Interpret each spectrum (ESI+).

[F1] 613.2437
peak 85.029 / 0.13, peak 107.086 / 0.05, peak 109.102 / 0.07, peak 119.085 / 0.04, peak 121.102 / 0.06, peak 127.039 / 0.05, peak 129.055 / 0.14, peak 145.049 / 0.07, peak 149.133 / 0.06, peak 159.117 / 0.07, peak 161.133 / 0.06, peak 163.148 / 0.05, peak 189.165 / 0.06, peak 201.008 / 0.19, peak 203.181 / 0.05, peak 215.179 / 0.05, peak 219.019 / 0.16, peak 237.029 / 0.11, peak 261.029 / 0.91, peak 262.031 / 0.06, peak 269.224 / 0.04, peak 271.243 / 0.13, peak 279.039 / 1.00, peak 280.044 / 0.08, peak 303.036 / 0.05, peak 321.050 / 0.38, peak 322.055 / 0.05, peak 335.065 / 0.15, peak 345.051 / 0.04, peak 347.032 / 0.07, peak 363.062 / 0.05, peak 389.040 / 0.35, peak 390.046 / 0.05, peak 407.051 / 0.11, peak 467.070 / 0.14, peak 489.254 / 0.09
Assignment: Low-mass fragments fit 163.148 C12H19+, 161.133 C12H17+, 159.117 C12H15+, 149.133 C11H17+, 129.055 C6H9O3+, 127.039 C6H7O3+, 121.102 C9H13+, 109.102 C8H13+. No confident formula. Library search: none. RT 4.9 min.

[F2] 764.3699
peak 95.085 / 0.10 (C7H11+), peak 107.086 / 0.09 (C8H11+), peak 119.086 / 0.13 (C9H11+), peak 121.101 / 0.26 (C9H13+), peak 127.039 / 0.16 (C6H7O3+), peak 135.117 / 0.09 (C10H15+), peak 145.050 / 0.16 (C6H9O4+), peak 145.101 / 0.10 (C11H13+), peak 147.117 / 0.09 (C11H15+), peak 149.133 / 0.17 (C11H17+), peak 159.118 / 0.14 (C12H15+), peak 161.133 / 0.24 (C12H17+), peak 189.164 / 0.39 (C14H21+), peak 201.165 / 0.12 (C15H21+), peak 205.196 / 0.24 (C15H25+), peak 227.179 / 0.09 (C17H23+), peak 231.052 / 0.09, peak 243.049 / 0.09, peak 245.064 / 0.13, peak 249.061 / 0.11 (C9H13O8+), peak 255.211 / 0.28 (C19H27+), peak 283.207 / 0.24 (C20H27O+), peak 287.038 / 0.43, peak 289.054 / 1.00, peak 301.217 / 0.37 (C20H29O2+), peak 375.187 / 0.14 (C14H31O11+), peak 417.197 / 0.09 (C16H33O12+), peak 445.258 / 0.11 (C26H37O6+), peak 459.209 / 0.12 (C18H35O13+), peak 463.270 / 0.13 (C26H39O7+), peak 503.264 / 0.31, peak 505.276 / 0.28, peak 521.270 / 0.11, peak 579.247 / 0.10, peak 607.273 / 0.84, peak 725.335 / 0.14
Assignment: Best ion formula, uncertain: C35H58NO17+. This ion alone may not settle the call. (p = 0.89). RT 4.9 min.

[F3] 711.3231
peak 97.029 / 0.12 (C5H5O2+), peak 99.045 / 0.12 (C5H7O2+), peak 107.084 / 0.14, peak 119.087 / 0.25 (C9H11+), peak 121.100 / 0.22, peak 124.113 / 0.19, peak 127.040 / 0.38 (C6H7O3+), peak 133.103 / 0.15, peak 135.081 / 0.13 (C9H11O+), peak 135.118 / 0.15 (C10H15+), peak 145.050 / 0.27 (C6H9O4+), peak 147.117 / 0.31 (C11H15+), peak 149.132 / 0.17 (C11H17+), peak 159.117 / 0.33 (C12H15+), peak 161.132 / 0.43 (C12H17+), peak 173.132 / 0.23 (C13H17+), peak 185.132 / 0.12 (C14H17+), peak 187.150 / 0.17, peak 189.130 / 0.14, peak 189.163 / 0.30 (C14H21+), peak 199.149 / 0.19 (C15H19+), peak 201.165 / 0.22 (C15H21+), peak 209.131 / 0.14, peak 213.128 / 0.14 (C15H17O+), peak 225.162 / 0.13, peak 227.143 / 0.18 (C16H19O+), peak 255.211 / 0.73 (C19H27+), peak 256.214 / 0.15, peak 265.196 / 0.20 (C20H25+), peak 283.207 / 1.00 (C20H27O+), peak 284.210 / 0.21, peak 301.216 / 0.31 (C20H29O2+), peak 427.251 / 0.12 (C26H35O5+), peak 445.259 / 0.49 (C26H37O6+), peak 446.289 / 0.31, peak 513.245 / 0.13
Assignment: Best ion formula, uncertain: C35H51O15+. (p = 0.79). RT 5.0 min.

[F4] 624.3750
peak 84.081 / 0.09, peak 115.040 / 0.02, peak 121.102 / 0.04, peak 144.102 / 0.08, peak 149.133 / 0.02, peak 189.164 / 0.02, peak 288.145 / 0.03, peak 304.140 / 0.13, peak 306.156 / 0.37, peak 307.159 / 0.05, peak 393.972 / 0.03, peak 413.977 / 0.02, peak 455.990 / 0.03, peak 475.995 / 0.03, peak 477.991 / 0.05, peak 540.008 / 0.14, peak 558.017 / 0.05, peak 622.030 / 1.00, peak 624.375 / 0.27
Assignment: Low-mass fragments fit 144.102 C7H14NO2+, 84.081 C5H10N+. No confident formula. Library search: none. RT 5.0 min.

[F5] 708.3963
peak 96.081 / 0.06 (C6H10N+), peak 121.102 / 0.03, peak 124.113 / 1.00 (C8H14N+), peak 125.116 / 0.09, peak 140.107 / 0.03, peak 142.123 / 0.05 (C8H16NO+), peak 238.145 / 0.08 (C13H20NO3+), peak 239.151 / 0.03, peak 442.333 / 0.76 (C28H44NO3+), peak 443.336 / 0.24, peak 444.347 / 0.15 (C28H46NO3+), peak 445.350 / 0.04, peak 460.343 / 0.12 (C28H46NO4+), peak 461.347 / 0.04, peak 664.407 / 0.02, peak 708.396 / 0.60 (precursor)
Assignment: Best ion formula, uncertain: C37H58NO12+. (p = 0.54). RT 5.0 min.

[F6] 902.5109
peak 71.050 / 0.01, peak 84.081 / 0.05 (C5H10N+), peak 85.029 / 0.03 (C4H5O2+), peak 93.071 / 0.01, peak 107.086 / 0.02 (C8H11+), peak 109.102 / 0.02, peak 119.086 / 0.01, peak 121.101 / 0.02, peak 129.055 / 0.06 (C6H9O3+), peak 135.118 / 0.02 (C10H15+), peak 144.102 / 0.05 (C7H14NO2+), peak 147.066 / 0.03 (C6H11O4+), peak 147.117 / 0.01, peak 149.132 / 0.01, peak 161.133 / 0.02, peak 163.147 / 0.01, peak 203.180 / 0.01, peak 215.180 / 0.01, peak 271.243 / 0.02, peak 288.146 / 0.04 (C13H22NO6+), peak 304.140 / 0.14 (C13H22NO7+), peak 305.143 / 0.02, peak 306.155 / 0.46 (C13H24NO7+), peak 307.160 / 0.07, peak 594.400 / 0.02 (C33H56NO8+), peak 756.453 / 0.06 (C39H66NO13+ loss of C6H10O4), peak 757.454 / 0.03 (C43H65O11+ loss of C2H11NO6), peak 758.459 / 0.01, peak 902.511 / 1.00 (precursor)
Assignment: Best ion formula, uncertain: C45H76NO17+. (p = 0.56). RT 5.0 min.

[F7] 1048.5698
peak 84.081 / 0.04 (C5H10N+), peak 85.030 / 0.03, peak 107.086 / 0.01, peak 127.040 / 0.01, peak 129.055 / 0.06 (C6H9O3+), peak 135.115 / 0.01, peak 144.102 / 0.03 (C7H14NO2+), peak 145.052 / 0.01, peak 147.065 / 0.05 (C6H11O4+), peak 147.117 / 0.01, peak 149.133 / 0.01, peak 163.148 / 0.01, peak 215.179 / 0.01, peak 271.242 / 0.02 (C20H31+), peak 288.144 / 0.04 (C13H22NO6+), peak 304.141 / 0.09, peak 305.144 / 0.02, peak 306.155 / 0.44 (C13H24NO7+), peak 307.158 / 0.06, peak 308.160 / 0.01, peak 405.100 / 0.01, peak 407.119 / 0.01, peak 449.093 / 0.03 (C17H21O14+), peak 451.107 / 0.09 (C27H17NO6+•), peak 452.106 / 0.01, peak 594.400 / 0.04 (C33H56NO8+), peak 595.404 / 0.02, peak 619.346 / 0.02, peak 637.359 / 0.01, peak 902.510 / 0.06, peak 903.514 / 0.03, peak 1003.473 / 0.02, peak 1004.475 / 0.01, peak 1048.568 / 1.00 (precursor)
Assignment: Best ion formula, uncertain: C51H86NO21+. (p = 0.66). RT 5.0 min.

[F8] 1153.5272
peak 85.029 / 0.16 (C4H5O2+), peak 105.019 / 0.45 (C3H5O4+), peak 109.029 / 0.13 (C6H5O2+), peak 111.045 / 0.29 (C6H7O2+), peak 127.039 / 0.50 (C6H7O3+), peak 129.055 / 0.32 (C6H9O3+), peak 145.050 / 0.51 (C6H9O4+), peak 147.066 / 0.40 (C6H11O4+), peak 163.150 / 0.10, peak 189.040 / 0.13 (C7H9O6+), peak 213.040 / 0.32 (C9H9O6+), peak 215.180 / 0.10 (C16H23+), peak 231.051 / 0.92 (C9H11O7+), peak 237.076 / 0.26 (C12H13O5+), peak 239.092 / 0.28 (C12H15O5+), peak 249.061 / 1.00 (C9H13O8+), peak 250.064 / 0.11, peak 255.087 / 0.27 (C12H15O6+), peak 257.102 / 0.19 (C12H17O6+), peak 271.243 / 0.57 (C20H31+), peak 272.247 / 0.15, peak 273.097 / 0.22 (C12H17O7+), peak 275.114 / 0.19 (C12H19O7+), peak 293.123 / 0.65 (C12H21O8+), peak 309.118 / 0.17 (C12H21O9+), peak 315.108 / 0.18 (C14H19O8+), peak 341.088 / 0.24 (C15H17O9+), peak 359.098 / 0.43 (C15H19O10+), peak 377.109 / 0.29 (C15H21O11+), peak 393.103 / 0.30 (C15H21O12+), peak 395.120 / 0.33 (C15H23O12+), peak 399.289 / 0.14 (C26H39O3+), peak 411.114 / 0.24 (C15H23O13+), peak 417.301 / 0.29 (C26H41O4+), peak 418.305 / 0.11, peak 519.294 / 0.12 (C29H43O8+)
Assignment: Best ion formula, uncertain: C53H85O27+. (p = 0.88). RT 5.1 min.

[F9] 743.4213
peak 85.029 / 0.29 (C4H5O2+), peak 95.086 / 0.11 (C7H11+), peak 107.085 / 0.10 (C8H11+), peak 109.102 / 0.18 (C8H13+), peak 111.045 / 0.13 (C6H7O2+), peak 121.101 / 0.14 (C9H13+), peak 123.117 / 0.10 (C9H15+), peak 129.055 / 0.62 (C6H9O3+), peak 133.102 / 0.09 (C10H13+), peak 135.117 / 0.16 (C10H15+), peak 145.102 / 0.14 (C11H13+), peak 147.066 / 0.39 (C6H11O4+), peak 147.117 / 0.16 (C11H15+), peak 149.133 / 0.25 (C11H17+), peak 159.117 / 0.15 (C12H15+), peak 161.133 / 0.21 (C12H17+), peak 163.149 / 0.20 (C12H19+), peak 173.133 / 0.11 (C13H17+), peak 175.149 / 0.16 (C13H19+), peak 177.164 / 0.09 (C13H21+), peak 187.149 / 0.14 (C14H19+), peak 189.164 / 0.16 (C14H21+), peak 199.149 / 0.09 (C15H19+), peak 201.164 / 0.15 (C15H21+), peak 215.180 / 0.23 (C16H23+), peak 239.092 / 0.21 (C12H15O5+), peak 257.102 / 0.11 (C12H17O6+), peak 269.227 / 0.14 (C20H29+), peak 271.243 / 1.00 (C20H31+), peak 272.247 / 0.18, peak 289.254 / 0.16 (C20H33O+), peak 293.124 / 0.13 (C12H21O8+), peak 381.276 / 0.12, peak 399.288 / 0.19, peak 417.302 / 0.33 (C26H41O4+), peak 418.304 / 0.09
Assignment: Likely formula C38H62O14 ([M+H]+, ion C38H63O14+). Class: Prenol lipids. (p = 0.77). RT 5.1 min.

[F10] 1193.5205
peak 85.029 / 0.02 (C4H5O2+), peak 111.044 / 0.02, peak 129.055 / 0.03 (C6H9O3+), peak 145.051 / 0.03 (C6H9O4+), peak 147.065 / 0.07 (C6H11O4+), peak 203.179 / 0.02, peak 215.181 / 0.02, peak 231.051 / 0.02 (C9H11O7+), peak 239.094 / 0.02, peak 249.061 / 0.03 (C9H13O8+), peak 271.241 / 0.06, peak 293.127 / 0.03, peak 359.098 / 0.02, peak 389.040 / 0.02, peak 405.102 / 0.05, peak 407.115 / 0.05, peak 408.115 / 0.02, peak 449.092 / 0.18, peak 450.096 / 0.02, peak 451.107 / 0.43 (C15H24NaO14+), peak 452.110 / 0.07, peak 453.113 / 0.02, peak 467.072 / 0.06, peak 765.404 / 0.13 (C38H62NaO14+), peak 766.406 / 0.04, peak 767.417 / 0.06, peak 768.417 / 0.02, peak 781.383 / 0.02 (C34H62NaO18+), peak 783.415 / 0.03, peak 784.415 / 0.02, peak 1047.460 / 0.04 (C47H76NaO24+ loss of C6H10O4), peak 1048.467 / 0.02, peak 1149.526 / 0.06, peak 1150.550 / 0.03, peak 1151.541 / 0.02, peak 1193.520 / 1.00 (precursor)
Assignment: Likely formula C53H86O28 ([M+Na]+, ion C53H86NaO28+). This ion alone may not settle the call. (p = 0.77). RT 5.1 min.

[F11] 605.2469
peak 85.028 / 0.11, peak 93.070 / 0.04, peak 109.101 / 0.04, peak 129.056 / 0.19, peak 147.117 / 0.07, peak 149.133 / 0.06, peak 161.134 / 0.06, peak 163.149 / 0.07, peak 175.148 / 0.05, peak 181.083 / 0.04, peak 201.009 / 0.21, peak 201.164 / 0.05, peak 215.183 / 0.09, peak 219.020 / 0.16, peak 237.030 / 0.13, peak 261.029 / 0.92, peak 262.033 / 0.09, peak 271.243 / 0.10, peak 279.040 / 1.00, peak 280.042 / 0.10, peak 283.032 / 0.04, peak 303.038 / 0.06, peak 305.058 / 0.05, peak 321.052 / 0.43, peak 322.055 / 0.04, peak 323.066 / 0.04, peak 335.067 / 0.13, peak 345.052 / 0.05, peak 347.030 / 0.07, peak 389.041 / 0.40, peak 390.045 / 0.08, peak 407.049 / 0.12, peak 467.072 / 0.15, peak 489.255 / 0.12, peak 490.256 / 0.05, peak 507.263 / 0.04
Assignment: Low-mass fragments fit 149.133 C11H17+, 147.117 C11H15+, 85.028 C4H5O2+. No confident formula. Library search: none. RT 5.1 min.

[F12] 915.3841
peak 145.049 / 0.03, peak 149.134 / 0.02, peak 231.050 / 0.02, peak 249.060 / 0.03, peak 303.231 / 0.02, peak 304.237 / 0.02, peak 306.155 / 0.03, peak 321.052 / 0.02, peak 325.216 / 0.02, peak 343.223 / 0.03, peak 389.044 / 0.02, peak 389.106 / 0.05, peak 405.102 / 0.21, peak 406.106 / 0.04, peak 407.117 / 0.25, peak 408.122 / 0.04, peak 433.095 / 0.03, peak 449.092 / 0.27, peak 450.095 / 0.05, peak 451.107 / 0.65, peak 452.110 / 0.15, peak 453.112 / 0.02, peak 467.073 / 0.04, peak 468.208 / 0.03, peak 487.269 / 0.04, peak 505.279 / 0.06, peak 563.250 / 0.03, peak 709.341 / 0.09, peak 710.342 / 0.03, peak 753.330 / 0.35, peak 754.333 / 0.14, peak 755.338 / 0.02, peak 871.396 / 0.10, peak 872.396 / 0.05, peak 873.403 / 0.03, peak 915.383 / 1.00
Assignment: Losses from the precursor: CO2 to 871.396, C6H10O5 to 753.330. No confident formula. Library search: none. RT 5.1 min.

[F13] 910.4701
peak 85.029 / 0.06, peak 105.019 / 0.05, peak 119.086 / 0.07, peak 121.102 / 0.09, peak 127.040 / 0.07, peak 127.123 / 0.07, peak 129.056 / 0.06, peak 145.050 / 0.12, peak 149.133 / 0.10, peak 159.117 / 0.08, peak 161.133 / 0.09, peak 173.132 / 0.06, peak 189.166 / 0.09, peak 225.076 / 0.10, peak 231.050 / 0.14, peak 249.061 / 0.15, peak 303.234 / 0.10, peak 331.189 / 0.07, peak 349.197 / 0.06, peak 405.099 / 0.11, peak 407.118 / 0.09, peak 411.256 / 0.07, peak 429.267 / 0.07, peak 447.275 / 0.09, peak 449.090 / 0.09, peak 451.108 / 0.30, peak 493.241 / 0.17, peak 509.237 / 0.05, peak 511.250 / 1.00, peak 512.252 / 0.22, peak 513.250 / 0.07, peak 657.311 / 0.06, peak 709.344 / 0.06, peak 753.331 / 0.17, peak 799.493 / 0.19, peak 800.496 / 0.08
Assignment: Low-mass fragments fit 173.132 C13H17+, 161.133 C12H17+, 159.117 C12H15+, 149.133 C11H17+, 129.056 C6H9O3+, 121.102 C9H13+, 119.086 C9H11+, 105.019 C3H5O4+, 85.029 C4H5O2+. No confident formula. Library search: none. RT 5.2 min.

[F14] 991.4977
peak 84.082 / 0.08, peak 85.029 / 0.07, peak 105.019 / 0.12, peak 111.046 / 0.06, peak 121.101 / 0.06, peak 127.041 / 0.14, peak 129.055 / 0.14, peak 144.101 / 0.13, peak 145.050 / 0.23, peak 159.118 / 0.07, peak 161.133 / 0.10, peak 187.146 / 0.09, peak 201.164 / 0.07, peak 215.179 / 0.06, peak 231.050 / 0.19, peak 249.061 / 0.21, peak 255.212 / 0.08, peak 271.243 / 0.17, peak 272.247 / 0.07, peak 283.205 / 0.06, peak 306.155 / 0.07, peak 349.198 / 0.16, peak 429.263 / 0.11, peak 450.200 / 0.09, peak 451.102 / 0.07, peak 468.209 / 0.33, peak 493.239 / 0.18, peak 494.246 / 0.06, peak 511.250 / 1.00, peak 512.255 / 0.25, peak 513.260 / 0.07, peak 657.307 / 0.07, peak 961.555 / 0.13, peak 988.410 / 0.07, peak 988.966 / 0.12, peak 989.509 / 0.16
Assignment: Low-mass fragments fit 161.133 C12H17+, 145.050 C6H9O4+, 129.055 C6H9O3+, 121.101 C9H13+, 105.019 C3H5O4+, 85.029 C4H5O2+, 84.082 C5H10N+. No confident formula. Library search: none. RT 5.2 min.

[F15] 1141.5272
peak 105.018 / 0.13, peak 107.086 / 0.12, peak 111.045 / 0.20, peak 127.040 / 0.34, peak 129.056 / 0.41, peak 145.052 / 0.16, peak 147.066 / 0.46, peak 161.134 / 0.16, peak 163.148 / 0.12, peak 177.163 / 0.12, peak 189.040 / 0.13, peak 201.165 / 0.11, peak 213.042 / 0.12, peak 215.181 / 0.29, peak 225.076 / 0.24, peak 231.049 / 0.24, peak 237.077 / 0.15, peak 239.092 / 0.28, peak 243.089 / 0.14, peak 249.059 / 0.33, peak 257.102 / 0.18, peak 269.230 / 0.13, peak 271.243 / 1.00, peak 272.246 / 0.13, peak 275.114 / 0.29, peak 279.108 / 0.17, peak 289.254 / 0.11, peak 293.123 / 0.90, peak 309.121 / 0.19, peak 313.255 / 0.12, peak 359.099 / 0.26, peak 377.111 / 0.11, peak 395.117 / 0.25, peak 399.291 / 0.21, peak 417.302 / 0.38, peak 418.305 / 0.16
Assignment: Low-mass fragments fit 163.148 C12H19+, 127.040 C6H7O3+, 111.045 C6H7O2+, 107.086 C8H11+, 105.018 C3H5O4+. No confident formula. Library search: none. RT 5.2 min.

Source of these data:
Study organism: Homo sapiens
MS platform: maXis
Run details: method: C18 RP-UHPLC, positive polarity, Bruker maXis Impact; extract: ethanol; material: green.pepper
Title: CIAO C18-LC-MS/MS Positive Polarity
Tags: fecal, plasma, food
Repository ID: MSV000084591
